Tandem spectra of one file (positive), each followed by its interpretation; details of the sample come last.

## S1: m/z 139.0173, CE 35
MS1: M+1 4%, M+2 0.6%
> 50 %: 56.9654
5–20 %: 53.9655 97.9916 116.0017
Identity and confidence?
Likely calcium adduct ion: CaC4H7N2O+. A better scan would help confirm this. RT 1358 s.

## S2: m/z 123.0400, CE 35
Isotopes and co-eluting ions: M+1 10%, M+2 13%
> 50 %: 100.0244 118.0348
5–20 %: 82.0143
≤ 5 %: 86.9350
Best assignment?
Likely magnesium adduct ion: MgC4H7N2O+. RT 1344 s.

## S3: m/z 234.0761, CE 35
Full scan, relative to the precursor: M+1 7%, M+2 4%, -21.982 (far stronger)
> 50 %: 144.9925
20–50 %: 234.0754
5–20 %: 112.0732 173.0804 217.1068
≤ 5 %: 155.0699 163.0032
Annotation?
Tentatively C[N+](C)(CCO)CCCS(=O)(=O)[O-] (C7H17NO4S, [M+Na]+). RT 1357 s.
Fragment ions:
m/z 234.0754 precursor
m/z 163.0032 C3H8NaO4S+ (loss of C4H9N)
m/z 144.9925 C3H6NaO3S+ (loss of C4H11NO)
m/z 112.0732 C4H11NNaO+
Chance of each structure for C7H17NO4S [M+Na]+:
C[N+](C)(CCO)CCCS(=O)(=O)[O-] 0.59
other 0.41

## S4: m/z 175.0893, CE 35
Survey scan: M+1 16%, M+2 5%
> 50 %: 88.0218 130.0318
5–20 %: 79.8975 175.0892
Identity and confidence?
Tentatively N,N-dimethylmorpholine-4-carbothioamide, CN(C)C(=S)N1CCOCC1 (C7H14N2OS, [M+H]+). A better scan would help confirm this. RT 1351 s.
Fragment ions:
m/z 175.0892 precursor
m/z 130.0318 C5H8NOS+ (loss of C2H7N)
m/z 88.0218 C3H6NS+ (loss of C4H9NO)
Chance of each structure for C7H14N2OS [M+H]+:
N,N-dimethylmorpholine-4-carbothioamide, CN(C)C(=S)N1CCOCC1 0.55
other 0.45

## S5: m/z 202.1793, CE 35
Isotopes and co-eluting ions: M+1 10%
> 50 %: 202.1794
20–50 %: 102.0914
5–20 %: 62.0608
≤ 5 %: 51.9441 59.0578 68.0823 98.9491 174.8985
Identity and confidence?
[M+H]+ of C11H23NO2, probably 4-Hydroxy-1-(2-hydroxyethyl)-2,2,6,6-tetramethylpiperidine, CC1(C)CC(O)CC(C)(C)N1CCO. RT 1351 s.
Fragment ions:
m/z 202.1794 precursor
m/z 102.0914 C5H12NO+
m/z 62.0608 C2H8NO+
Chance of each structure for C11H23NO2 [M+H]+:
4-Hydroxy-1-(2-hydroxyethyl)-2,2,6,6-tetramethylpiperidine, CC1(C)CC(O)CC(C)(C)N1CCO 0.75
other 0.25

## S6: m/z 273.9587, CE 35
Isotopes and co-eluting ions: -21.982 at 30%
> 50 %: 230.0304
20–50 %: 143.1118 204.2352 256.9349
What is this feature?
Ion formula probably C5H6ClN5NaOS2+. A better scan would help confirm this. Much of the strong signal is not assigned to this ion. RT 1354 s.

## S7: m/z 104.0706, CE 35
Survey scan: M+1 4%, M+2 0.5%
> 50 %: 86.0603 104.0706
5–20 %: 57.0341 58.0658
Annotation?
Tentatively 3-aminoisobutanoic acid, CC(CN)C(=O)O (C4H9NO2, [M+H]+). RT 1354 s.
Fragment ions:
m/z 104.0706 precursor
m/z 86.0603 C4H8NO+ (loss of H2O)
m/z 58.0658 C3H8N+ (loss of CH2O2)
m/z 57.0341 C3H5O+ (loss of CH5NO)
Chance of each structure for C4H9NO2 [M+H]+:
3-aminoisobutanoic acid, CC(CN)C(=O)O 0.62
other 0.38

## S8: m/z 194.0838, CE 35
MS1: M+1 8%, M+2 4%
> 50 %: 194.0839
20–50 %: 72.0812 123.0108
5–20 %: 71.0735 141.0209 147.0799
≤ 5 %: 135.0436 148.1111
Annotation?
Ion formula probably C7H16NO3S+. RT 1361 s.
Fragment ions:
m/z 194.0839 precursor
m/z 123.0108 C3H7O3S+ (loss of C4H9N)
m/z 72.0812 C4H10N+

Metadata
Organism: Mus musculus
Acquired on: Thermo Q Exactive Orbitrap
Run details: material: fetal brain; treatment: 13C-glucose infusion of dam for 3 hours; genotype: wild type dam; health: normal pregnancy (euglycemic); time: embryonic day 12; chromatography: HILIC; SeQuant ZIC-HILIC (150 x 2.1mm,5um)
Dataset: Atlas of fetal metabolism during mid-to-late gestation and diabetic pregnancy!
